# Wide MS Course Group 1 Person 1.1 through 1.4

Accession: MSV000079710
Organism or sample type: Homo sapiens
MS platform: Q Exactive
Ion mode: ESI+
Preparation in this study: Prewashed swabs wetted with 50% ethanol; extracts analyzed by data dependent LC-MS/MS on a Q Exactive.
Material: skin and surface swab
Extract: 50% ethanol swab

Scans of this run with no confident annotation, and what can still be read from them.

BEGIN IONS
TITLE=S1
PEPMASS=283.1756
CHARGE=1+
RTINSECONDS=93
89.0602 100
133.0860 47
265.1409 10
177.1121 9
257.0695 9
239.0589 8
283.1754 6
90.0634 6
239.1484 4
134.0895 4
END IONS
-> Likely Hexaethylene glycol, OCCOCCOCCOCCOCCOCCO (C12H26O7, [M+H]+).
Ranked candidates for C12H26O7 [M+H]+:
  Hexaethylene glycol, OCCOCCOCCOCCOCCOCCO, p=0.87
  not listed, p=0.13
Annotated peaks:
  283.1754 C12H27O7+ (precursor)
  177.1121 C8H17O4+ from *CCOCCOCCOCCO
  133.0860 C6H13O3+ from *CCOCCOCCO
  89.0602 C4H9O2+ from *CCOCCO

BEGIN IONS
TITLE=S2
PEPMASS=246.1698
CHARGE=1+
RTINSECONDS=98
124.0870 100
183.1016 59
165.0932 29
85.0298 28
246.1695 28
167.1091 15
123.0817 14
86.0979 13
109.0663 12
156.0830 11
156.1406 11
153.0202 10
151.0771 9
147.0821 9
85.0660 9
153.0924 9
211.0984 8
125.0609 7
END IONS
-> Ion formula probably C12H24NO4+.

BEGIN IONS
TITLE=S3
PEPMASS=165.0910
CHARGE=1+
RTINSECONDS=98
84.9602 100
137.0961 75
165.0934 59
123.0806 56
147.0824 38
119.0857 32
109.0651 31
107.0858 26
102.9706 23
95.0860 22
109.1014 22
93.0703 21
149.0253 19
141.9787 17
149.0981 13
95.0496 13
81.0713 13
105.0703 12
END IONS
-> Precursor loses CO to 137.0961, CH2O2 to 119.0857, C2H4O2 to 105.0703. Low-mass fragments fit 137.0961 C9H13O+, 119.0857 C9H11+, 109.1014 C8H13+, 109.0651 C7H9O+, 107.0858 C8H11+, 105.0703 C8H9+, 95.0860 C7H11+, 95.0496 C6H7O+, 93.0703 C7H9+.

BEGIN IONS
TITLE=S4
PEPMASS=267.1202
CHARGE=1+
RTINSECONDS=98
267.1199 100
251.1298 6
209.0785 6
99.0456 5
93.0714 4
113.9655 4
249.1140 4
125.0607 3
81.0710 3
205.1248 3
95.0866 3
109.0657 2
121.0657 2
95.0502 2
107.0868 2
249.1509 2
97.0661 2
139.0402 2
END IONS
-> Ion formula probably C12H20NaO5+. This ion alone may not settle the call.

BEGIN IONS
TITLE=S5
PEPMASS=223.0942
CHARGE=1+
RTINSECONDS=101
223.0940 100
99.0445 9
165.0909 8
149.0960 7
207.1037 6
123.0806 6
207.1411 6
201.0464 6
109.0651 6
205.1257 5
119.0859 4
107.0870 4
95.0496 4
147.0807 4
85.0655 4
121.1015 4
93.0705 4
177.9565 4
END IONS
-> Ion formula probably C10H16NaO4+. This scan alone may not settle the call.

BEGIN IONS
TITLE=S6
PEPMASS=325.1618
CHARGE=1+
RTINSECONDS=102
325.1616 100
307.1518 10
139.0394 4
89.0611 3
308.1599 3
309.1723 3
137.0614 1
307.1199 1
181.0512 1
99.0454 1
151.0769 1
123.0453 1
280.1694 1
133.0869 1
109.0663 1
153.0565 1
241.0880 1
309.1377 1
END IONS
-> Likely formula C15H26O6 ([M+Na]+, ion C15H26NaO6+).
Annotated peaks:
  325.1616 C15H26NaO6+ (precursor)
  307.1518 C15H24NaO5+ (H2O lost)
  139.0394 C7H7O3+ (C8H19NaO3 lost)
  133.0869 C6H13O3+ (C9H13NaO3 lost)

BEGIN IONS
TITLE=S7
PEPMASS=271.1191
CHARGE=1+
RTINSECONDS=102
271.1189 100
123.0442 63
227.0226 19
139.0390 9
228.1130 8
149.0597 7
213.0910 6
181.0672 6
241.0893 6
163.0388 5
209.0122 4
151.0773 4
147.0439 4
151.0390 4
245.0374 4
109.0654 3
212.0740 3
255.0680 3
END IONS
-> Precursor loses HNCO to 228.1130. Low-mass fragments fit 139.0390 C7H7O3+, 123.0442 C7H7O2+, 109.0654 C7H9O+.

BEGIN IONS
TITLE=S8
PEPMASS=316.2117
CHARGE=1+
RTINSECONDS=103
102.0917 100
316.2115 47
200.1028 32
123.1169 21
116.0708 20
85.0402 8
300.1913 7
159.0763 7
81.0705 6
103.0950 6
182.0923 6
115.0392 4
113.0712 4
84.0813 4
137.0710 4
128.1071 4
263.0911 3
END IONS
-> Likely formula C16H29NO5 ([M+H]+, ion C16H30NO5+).
Ranked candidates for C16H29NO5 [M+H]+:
  COC(=O)CCC(=O)OCCN1C(C)(C)CC(O)CC1(C)C, p=0.13
  not listed, p=0.87
Annotated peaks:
  316.2115 C16H30NO5+ (precursor)
  123.1169 C9H15+ (C7H15NO5 lost)
  116.0708 C5H10NO2+
  115.0392 C5H7O3+
  102.0917 C5H12NO+
  81.0705 C6H9+

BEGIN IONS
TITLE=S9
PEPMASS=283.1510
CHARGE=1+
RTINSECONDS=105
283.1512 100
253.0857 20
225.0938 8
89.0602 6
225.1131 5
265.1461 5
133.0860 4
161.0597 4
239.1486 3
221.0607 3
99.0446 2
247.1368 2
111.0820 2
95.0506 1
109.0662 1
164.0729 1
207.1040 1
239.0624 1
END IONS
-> Ion formula probably C13H24NaO5+.

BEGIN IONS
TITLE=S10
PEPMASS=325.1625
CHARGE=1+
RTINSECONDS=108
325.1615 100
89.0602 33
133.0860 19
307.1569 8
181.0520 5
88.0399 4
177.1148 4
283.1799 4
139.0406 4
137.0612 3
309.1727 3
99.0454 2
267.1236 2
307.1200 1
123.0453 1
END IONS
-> Likely formula C15H26O6 ([M+Na]+, ion C15H26NaO6+).
Annotated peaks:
  325.1615 C15H26NaO6+ (precursor)
  133.0860 C6H13O3+ (C9H13NaO3 lost)
  89.0602 C4H9O2+

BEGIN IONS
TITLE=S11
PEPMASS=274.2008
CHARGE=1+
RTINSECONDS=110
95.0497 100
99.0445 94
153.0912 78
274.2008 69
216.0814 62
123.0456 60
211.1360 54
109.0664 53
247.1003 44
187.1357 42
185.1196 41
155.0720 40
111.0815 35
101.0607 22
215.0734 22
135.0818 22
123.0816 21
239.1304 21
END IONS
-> Ion formula probably C14H28NO4+. This scan alone may not settle the call.

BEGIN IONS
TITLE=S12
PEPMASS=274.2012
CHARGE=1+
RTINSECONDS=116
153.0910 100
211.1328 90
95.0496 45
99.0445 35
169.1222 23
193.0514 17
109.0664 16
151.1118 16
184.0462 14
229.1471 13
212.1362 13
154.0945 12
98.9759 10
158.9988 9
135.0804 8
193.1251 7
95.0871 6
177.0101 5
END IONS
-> Likely formula C14H24O4 ([M+NH4]+, ion C14H28NO4+).

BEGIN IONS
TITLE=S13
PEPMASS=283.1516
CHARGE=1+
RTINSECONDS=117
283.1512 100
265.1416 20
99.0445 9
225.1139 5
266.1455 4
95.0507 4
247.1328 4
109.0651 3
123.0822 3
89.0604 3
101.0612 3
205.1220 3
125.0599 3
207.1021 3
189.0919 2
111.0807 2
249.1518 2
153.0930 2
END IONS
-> Likely formula C13H24O5 ([M+Na]+, ion C13H24NaO5+). This scan alone may not settle the call.
Annotated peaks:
  283.1512 C13H24NaO5+ (precursor)
  265.1416 C13H22NaO4+ (H2O lost)
  205.1220 C13H17O2+ (H7NaO3 lost)
  125.0599 C7H9O2+ (C6H15NaO3 lost)
  111.0807 C7H11O+ (C6H13NaO4 lost)
  109.0651 C7H9O+ (C6H15NaO4 lost)
  99.0445 C5H7O2+ (C8H17NaO3 lost)
  89.0604 C4H9O2+ (C9H15NaO3 lost)

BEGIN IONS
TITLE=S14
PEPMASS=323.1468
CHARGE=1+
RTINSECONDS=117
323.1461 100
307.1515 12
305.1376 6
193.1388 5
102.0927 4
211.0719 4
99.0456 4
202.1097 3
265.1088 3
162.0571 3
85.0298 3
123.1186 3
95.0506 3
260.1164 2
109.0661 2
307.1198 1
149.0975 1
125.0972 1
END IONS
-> Ion formula probably C15H24NaO6+. This scan alone may not settle the call.

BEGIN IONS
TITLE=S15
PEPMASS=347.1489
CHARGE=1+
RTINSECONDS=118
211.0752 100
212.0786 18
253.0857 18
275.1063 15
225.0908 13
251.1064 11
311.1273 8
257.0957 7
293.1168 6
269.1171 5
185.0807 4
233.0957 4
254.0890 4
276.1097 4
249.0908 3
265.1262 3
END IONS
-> Tentatively Oc1ccc2cc1-c1cc(ccc1O)CC(O)C(O)CC(O)C(O)C2 or a related isomer (C19H22O6, [M+H]+).
Ranked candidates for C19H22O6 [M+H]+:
  Oc1ccc2cc1-c1cc(ccc1O)CC(O)C(O)CC(O)C(O)C2, p=0.35
  Oc1ccc2cc1-c1cc(ccc1O)CC(O)C(O)C(O)CC(O)C2, p=0.11
  not listed, p=0.54
Annotated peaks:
  311.1273 C19H19O4+ (2 H2O lost)
  293.1168 C19H17O3+ (3 H2O lost)
  275.1063 C19H15O2+ (H8O4 lost)
  269.1171 C17H17O3+ (C2H6O3 lost)
  257.0957 C19H13O+ (H10O5 lost)
  253.0857 C16H13O3+ (C3H10O3 lost)
  251.1064 C17H15O2+ (C2H8O4 lost)
  225.0908 C15H13O2+ (C4H10O4 lost)
  211.0752 C14H11O2+ (C5H12O4 lost)
